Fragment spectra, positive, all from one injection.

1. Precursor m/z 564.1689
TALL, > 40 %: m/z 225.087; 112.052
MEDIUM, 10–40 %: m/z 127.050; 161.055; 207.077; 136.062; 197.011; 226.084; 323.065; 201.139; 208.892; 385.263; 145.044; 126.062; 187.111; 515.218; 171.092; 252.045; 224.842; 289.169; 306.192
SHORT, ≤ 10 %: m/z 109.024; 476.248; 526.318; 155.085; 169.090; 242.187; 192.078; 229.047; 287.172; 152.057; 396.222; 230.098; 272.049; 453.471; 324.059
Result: Fragments with one fitting formula: 155.085 C12H11+, 127.050 C5H7N2O2+. No formula scored well. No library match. Retention 159 s.

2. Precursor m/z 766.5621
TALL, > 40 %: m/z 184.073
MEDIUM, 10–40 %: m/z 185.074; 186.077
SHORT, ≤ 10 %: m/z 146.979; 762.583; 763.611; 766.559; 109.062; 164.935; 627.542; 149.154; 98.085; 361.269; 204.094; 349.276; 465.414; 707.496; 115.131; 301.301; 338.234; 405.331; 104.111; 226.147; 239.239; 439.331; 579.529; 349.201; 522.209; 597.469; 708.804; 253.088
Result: Tentative composition C40H81NO10P+. Likely class: Glycerophospholipids. Retention 448 s.

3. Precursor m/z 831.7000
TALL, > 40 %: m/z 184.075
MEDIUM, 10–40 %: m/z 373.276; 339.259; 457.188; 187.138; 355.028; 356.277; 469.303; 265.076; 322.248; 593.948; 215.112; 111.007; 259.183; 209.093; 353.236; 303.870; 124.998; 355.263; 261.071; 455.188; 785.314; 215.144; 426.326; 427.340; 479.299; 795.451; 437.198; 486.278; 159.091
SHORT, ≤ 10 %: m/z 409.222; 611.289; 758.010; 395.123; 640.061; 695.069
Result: Tentative composition C47H96N2O7P+. Retention 304 s.

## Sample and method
Species named by the depositors: Pseudomonas aeruginosa group
Acquired on: maXis
Study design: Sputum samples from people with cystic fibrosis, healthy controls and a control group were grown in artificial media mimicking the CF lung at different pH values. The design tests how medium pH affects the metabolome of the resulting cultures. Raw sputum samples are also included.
Material: sputum culture in artificial CF medium
Health: cystic fibrosis
Setting: pH 5.5
Project: WinCF pH Experiments
